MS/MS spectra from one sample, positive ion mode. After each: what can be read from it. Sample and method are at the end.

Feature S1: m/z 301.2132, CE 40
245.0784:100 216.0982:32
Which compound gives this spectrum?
Ion formula C18H30NaO2+; adduct and structure open. This ion alone may not settle the call. The spectrum may be mixed. Retention time: 7.5 min.

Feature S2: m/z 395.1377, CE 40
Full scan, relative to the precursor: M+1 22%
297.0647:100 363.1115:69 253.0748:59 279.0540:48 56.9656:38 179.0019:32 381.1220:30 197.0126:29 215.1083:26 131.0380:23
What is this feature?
Reads as calcium adduct ion (CaC18H27O7+). Estimated probability 0.51. Retention time: 7.5 min.

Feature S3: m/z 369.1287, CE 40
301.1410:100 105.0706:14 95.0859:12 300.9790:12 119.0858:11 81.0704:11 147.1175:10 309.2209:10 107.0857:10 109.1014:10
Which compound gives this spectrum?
Tentative composition C16H21N2O8+. This spectrum alone may not be enough to confirm it. Estimated probability 0.76. The spectrum may be mixed. Retention time: 7.5 min.
Peak assignments: 147.1175 = C11H15+ | 119.0858 = C9H11+ | 109.1014 = C8H13+ | 107.0857 = C8H11+ | 105.0706 = C8H9+ | 95.0859 = C7H11+ | 81.0704 = C6H9+

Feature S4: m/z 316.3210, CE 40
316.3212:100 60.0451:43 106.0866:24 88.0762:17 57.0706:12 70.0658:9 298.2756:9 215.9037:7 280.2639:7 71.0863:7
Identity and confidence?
Ion formula C19H42NO2+; adduct and structure open. This scan alone may not settle the call. Estimated probability 0.95. The spectrum may be mixed. Retention time: 7.4 min.
Peak assignments: 316.3212 = C19H42NO2+ (precursor) | 71.0863 = C5H11+ | 57.0706 = C4H9+

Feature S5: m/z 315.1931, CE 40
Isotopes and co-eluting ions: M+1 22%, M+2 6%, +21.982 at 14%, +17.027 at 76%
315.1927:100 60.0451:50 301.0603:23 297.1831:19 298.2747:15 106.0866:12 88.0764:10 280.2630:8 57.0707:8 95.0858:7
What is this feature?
Ion formula C18H28NaO3+; adduct and structure open. This ion alone may not settle the call. Retention time: 7.4 min.

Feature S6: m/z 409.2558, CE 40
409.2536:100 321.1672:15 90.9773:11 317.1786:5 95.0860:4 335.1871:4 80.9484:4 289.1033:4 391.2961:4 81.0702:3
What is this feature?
Small ions: 95.0860 C7H11+, 81.0702 C6H9+. The spectrum may be mixed. Retention time: 7.4 min.

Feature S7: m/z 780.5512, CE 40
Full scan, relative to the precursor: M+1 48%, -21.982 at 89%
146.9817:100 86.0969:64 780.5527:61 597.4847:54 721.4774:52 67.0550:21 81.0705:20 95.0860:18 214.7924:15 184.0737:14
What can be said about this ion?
Ion C42H80NNaO8P+, likely [M+Na]+ of C42H80NO8P; structure open. Estimated probability 0.89. Retention time: 7.4 min.
Peak assignments: 780.5527 = C42H80NNaO8P+ (precursor) | 721.4774 = C39H71NaO8P+ loss of C3H9N | 146.9817 = C2H5NaO4P+ | 95.0860 = C7H11+ | 86.0969 = C5H12N+ | 81.0705 = C6H9+ | 67.0550 = C5H7+

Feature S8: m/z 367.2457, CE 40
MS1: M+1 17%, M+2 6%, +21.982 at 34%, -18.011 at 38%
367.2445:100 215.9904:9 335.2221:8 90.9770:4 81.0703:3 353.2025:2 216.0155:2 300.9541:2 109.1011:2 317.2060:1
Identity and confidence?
Tentative composition C19H36NaO5+. This ion alone may not settle the call. Retention time: 7.4 min.

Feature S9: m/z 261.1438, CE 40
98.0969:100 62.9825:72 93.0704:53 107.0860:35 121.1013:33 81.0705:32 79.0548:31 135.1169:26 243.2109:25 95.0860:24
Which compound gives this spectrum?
Small ions: 135.1169 C10H15+, 121.1013 C9H13+, 107.0860 C8H11+, 98.0969 C6H12N+, 95.0860 C7H11+, 93.0704 C7H9+, 81.0705 C6H9+, 79.0548 C6H7+. The spectrum may be mixed. Retention time: 7.4 min.

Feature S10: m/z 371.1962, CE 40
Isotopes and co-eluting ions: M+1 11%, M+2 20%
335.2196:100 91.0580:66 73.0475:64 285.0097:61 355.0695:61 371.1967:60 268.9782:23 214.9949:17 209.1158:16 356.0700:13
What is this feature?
Likely siloxane background ion. Estimated probability 0.95. Retention time: 7.4 min.

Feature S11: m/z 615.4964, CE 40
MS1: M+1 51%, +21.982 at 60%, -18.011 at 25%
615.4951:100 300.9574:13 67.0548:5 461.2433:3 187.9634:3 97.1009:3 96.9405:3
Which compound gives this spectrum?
Small ions: 97.1009 C7H13+, 67.0548 C5H7+. Retention time: 7.4 min.

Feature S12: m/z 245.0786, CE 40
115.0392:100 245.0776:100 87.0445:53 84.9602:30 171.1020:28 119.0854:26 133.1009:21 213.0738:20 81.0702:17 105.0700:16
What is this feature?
Ranked ion formulas (unconfirmed): C7H18O7P+ (48% of fragment height). Small ions: 133.1009 C10H13+, 119.0854 C9H11+, 115.0392 C5H7O3+, 105.0700 C8H9+, 87.0445 C4H7O2+, 81.0702 C6H9+. The spectrum may be mixed. Retention time: 7.5 min.

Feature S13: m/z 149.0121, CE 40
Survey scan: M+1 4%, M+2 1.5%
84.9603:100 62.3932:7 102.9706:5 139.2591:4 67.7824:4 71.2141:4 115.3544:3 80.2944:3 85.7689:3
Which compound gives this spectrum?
Reads as calcium adduct ion (CaC3H9O4+). Estimated probability 0.96. Retention time: 7.4 min.

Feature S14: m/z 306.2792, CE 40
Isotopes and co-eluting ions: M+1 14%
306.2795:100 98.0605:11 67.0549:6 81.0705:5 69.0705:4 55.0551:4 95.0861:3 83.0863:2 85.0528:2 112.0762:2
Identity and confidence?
Ion C20H36NO+, likely [M+H]+ of C20H35NO; structure open. Estimated probability 0.72. Retention time: 7.4 min.
Ranked candidates for C20H35NO [M+H]+: 2-[(8Z,11Z)-heptadeca-8,11-dienyl]-4,5-dihydro-1,3-oxazole, CCCCCC=CCC=CCCCCCCCC1=NCCO1: 0.30 | other: 0.70
Peak assignments: 306.2795 = C20H36NO+ (precursor) | 112.0762 = C6H10NO+ loss of C14H26 | 98.0605 = C5H8NO+ | 95.0861 = C7H11+ | 83.0863 = C6H11+ | 81.0705 = C6H9+ | 69.0705 = C5H9+ | 67.0549 = C5H7+ | 55.0551 = C4H7+

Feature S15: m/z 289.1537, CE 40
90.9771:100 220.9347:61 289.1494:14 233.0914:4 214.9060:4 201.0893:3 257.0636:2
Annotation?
Tentative composition C12H27NaO4P+. Much of the strong signal is not assigned to this ion. The spectrum may be mixed. Retention time: 7.5 min.

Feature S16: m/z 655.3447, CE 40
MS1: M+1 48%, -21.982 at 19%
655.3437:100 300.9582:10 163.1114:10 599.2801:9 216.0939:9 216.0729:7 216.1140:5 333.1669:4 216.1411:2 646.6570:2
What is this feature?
Tentative composition C35H52NaO10+. This scan alone may not settle the call. Retention time: 7.5 min.

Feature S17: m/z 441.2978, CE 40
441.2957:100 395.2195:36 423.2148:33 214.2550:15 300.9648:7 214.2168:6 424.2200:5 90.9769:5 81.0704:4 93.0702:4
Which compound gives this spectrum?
Small ions: 93.0702 C7H9+, 81.0704 C6H9+. The spectrum may be mixed. Retention time: 7.4 min.

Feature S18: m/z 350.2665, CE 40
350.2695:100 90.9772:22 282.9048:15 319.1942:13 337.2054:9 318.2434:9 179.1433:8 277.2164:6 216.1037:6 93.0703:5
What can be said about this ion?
Tentative composition C19H37NNaO3+. This ion alone may not settle the call. The spectrum may be mixed. Retention time: 7.4 min.

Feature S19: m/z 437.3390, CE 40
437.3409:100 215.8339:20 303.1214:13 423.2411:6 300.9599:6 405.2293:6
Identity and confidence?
Ion formula C28H46NaO2+; adduct and structure open. This ion alone may not settle the call. The spectrum may be mixed. Retention time: 7.4 min.

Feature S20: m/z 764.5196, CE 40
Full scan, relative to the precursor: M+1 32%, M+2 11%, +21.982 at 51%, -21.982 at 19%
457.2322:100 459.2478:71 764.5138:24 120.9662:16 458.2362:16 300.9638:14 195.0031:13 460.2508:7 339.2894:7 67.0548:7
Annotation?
Small ions: 67.0548 C5H7+. Retention time: 7.4 min.

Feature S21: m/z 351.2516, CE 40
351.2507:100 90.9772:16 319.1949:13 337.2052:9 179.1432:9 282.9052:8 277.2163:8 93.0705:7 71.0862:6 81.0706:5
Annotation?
Small ions: 93.0705 C7H9+, 81.0706 C6H9+, 71.0862 C5H11+. The spectrum may be mixed. Retention time: 7.4 min.

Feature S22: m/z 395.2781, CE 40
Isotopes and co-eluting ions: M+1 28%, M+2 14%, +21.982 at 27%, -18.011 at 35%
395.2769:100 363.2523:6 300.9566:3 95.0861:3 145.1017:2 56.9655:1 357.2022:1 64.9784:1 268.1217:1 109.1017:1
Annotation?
Mass differences fit CH4O to 363.2523. Small ions: 145.1017 C11H13+, 109.1017 C8H13+, 95.0861 C7H11+. Retention time: 7.4 min.

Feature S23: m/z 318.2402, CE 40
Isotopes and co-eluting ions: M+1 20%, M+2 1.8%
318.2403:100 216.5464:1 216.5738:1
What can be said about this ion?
Tentative composition C18H33NNaO2+. This ion alone may not settle the call. Retention time: 7.4 min.

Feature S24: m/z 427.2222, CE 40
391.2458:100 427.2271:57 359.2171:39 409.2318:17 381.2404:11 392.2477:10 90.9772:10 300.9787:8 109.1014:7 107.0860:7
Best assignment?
Mass differences fit HCl to 391.2458. Small ions: 109.1014 C8H13+, 107.0860 C8H11+. The spectrum may be mixed. Retention time: 7.4 min.

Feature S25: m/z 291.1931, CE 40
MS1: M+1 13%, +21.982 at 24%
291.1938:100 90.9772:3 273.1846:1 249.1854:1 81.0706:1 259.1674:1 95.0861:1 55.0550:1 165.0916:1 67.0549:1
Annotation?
Tentative composition C16H28NaO3+. Estimated probability 0.51. Retention time: 7.4 min.
Ranked candidates for C16H28O3 [M+Na]+: COC(C)(C)CCCC(C)CC=CC(C)=CC(=O)O: 0.41 | other: 0.59
Peak assignments: 291.1938 = C16H28NaO3+ (precursor) | 259.1674 = C15H24NaO2+ loss of CH4O | 249.1854 = C16H25O2+ loss of H3NaO | 165.0916 = C10H13O2+ loss of C6H15NaO | 95.0861 = C7H11+ loss of C9H17NaO3 | 81.0706 = C6H9+ | 67.0549 = C5H7+ | 55.0550 = C4H7+

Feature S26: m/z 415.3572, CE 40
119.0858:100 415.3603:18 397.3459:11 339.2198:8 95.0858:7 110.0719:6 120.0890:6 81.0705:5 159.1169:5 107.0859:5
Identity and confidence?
Ion C28H47O2+, likely [M+H]+ of C28H46O2; structure open. Estimated probability 0.87. The spectrum may be mixed. Retention time: 7.4 min.
Peak assignments: 415.3603 = C28H47O2+ (precursor) | 397.3459 = C28H45O+ loss of H2O | 159.1169 = C12H15+ | 119.0858 = C9H11+ | 107.0859 = C8H11+ | 95.0858 = C7H11+ | 81.0705 = C6H9+

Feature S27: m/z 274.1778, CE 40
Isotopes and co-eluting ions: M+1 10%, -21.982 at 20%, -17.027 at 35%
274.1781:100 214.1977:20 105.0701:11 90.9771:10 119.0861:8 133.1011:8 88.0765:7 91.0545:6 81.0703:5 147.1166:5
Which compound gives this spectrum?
Tentative composition C15H25NNaO2+. Estimated probability 0.63. Retention time: 7.4 min.
Peak assignments: 274.1781 = C15H25NNaO2+ (precursor) | 147.1166 = C11H15+ loss of C4H10NNaO2 | 133.1011 = C10H13+ loss of C5H12NNaO2 | 119.0861 = C9H11+ loss of C6H14NNaO2 | 105.0701 = C8H9+ loss of C7H16NNaO2 | 91.0545 = C7H7+ loss of C8H18NNaO2 | 88.0765 = C4H10NO+ loss of C11H15NaO | 81.0703 = C6H9+ loss of C9H16NNaO2

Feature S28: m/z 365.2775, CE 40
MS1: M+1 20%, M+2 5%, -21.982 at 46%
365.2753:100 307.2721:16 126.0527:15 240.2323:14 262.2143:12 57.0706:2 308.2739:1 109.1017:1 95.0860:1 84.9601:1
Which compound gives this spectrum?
Ranked ion formulas (unconfirmed): C19H38N2NaO3+ (75% of fragment height). Small ions: 109.1017 C8H13+, 95.0860 C7H11+, 57.0706 C4H9+. Retention time: 7.4 min.

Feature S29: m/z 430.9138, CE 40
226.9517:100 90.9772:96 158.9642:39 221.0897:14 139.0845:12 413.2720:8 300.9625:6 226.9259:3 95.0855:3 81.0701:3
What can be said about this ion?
Reads as salt cluster ion (C6H6O12Na7+). Estimated probability 0.84. The spectrum may be mixed. Retention time: 7.4 min.

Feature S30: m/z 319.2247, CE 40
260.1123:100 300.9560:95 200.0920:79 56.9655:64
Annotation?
Ion formula C18H32NaO3+; adduct and structure open. This ion alone may not settle the call. The spectrum may be mixed. Retention time: 7.4 min.

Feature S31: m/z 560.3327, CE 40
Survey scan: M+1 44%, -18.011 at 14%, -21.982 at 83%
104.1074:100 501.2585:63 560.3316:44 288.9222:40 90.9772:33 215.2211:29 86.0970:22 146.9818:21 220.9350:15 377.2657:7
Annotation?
A weak lead: LPC 18:1;O, C26H52NO8P, [M+Na]+. Estimated probability 0.61. Retention time: 7.5 min.
Peak assignments: 560.3316 = C26H52NNaO8P+ (precursor) | 501.2585 = C23H43NaO8P+ loss of C3H9N | 377.2657 = C21H38NaO4+ loss of C5H14NO4P | 146.9818 = C2H5NaO4P+ | 104.1074 = C5H14NO+ | 86.0970 = C5H12N+

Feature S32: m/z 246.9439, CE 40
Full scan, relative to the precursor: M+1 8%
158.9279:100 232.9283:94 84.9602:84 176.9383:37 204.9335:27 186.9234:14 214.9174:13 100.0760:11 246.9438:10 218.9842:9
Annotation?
Likely inorganic or metal-containing ion. Estimated probability 0.80. Retention time: 7.4 min.

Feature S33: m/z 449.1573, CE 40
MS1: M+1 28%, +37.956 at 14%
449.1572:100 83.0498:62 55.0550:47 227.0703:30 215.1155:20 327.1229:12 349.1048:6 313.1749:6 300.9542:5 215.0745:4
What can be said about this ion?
[M+Na]+ of C24H26O7; a weak lead is Calipteryxin, CC=C(C)C(=O)OC1C(OC(=O)C=C(C)C)c2c(ccc3ccc(=O)oc23)OC1(C)C or something close to it. Estimated probability 0.52. Retention time: 7.4 min.
Ranked candidates for C24H26O7 [M+Na]+: CC=C(C)C(=O)OC1c2c(ccc3ccc(=O)oc23)OC(C)(C)C1OC(=O)C(C)=CC: 0.17 | CC(C)=CC(=O)OC1c2c(ccc3ccc(=O)oc23)OC(C)(C)C1OC(=O)C=C(C)C: 0.13 | Calipteryxin, CC=C(C)C(=O)OC1C(OC(=O)C=C(C)C)c2c(ccc3ccc(=O)oc23)OC1(C)C: 0.10 | Decursidin, CC(C)=CC(=O)OC1c2cc3ccc(=O)oc3cc2OC(C)(C)C1OC(=O)C=C(C)C: 0.04 | CCC=CC(=O)OC1c2c(ccc3ccc(=O)oc23)OC(C)(C)C1OC(=O)C=CCC: 0.04 | other: 0.52
Peak assignments: 449.1572 = C24H26NaO7+ (precursor) | 349.1048 = C19H18NaO5+ loss of C5H8O2 | 327.1229 = C19H19O5+ loss of C5H7NaO2 | 227.0703 = C14H11O3+ | 83.0498 = C5H7O+ | 55.0550 = C4H7+

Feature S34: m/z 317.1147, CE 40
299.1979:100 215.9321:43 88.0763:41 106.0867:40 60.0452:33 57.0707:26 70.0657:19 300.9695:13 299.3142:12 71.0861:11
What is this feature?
Small ions: 106.0867 C4H12NO2+, 88.0763 C4H10NO+, 71.0861 C5H11+, 70.0657 C4H8N+, 60.0452 C2H6NO+, 57.0707 C4H9+. Often a marker: 70.0657 (proline immonium); isomers are possible. The spectrum may be mixed. Retention time: 7.5 min.

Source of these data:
Source: Triticum aestivum
Acquired on: Thermo Q Exactive HF-X Orbitrap
Run details: method: positive polarity, C18; strain: Zhoumai 22; extract: 80% methanol; material: grain; cultivar: ZM22; chromatography: Reversed phase; Thermo Hypersil GOLD C18 (100 x 2.1mm, 1.9um)
Study: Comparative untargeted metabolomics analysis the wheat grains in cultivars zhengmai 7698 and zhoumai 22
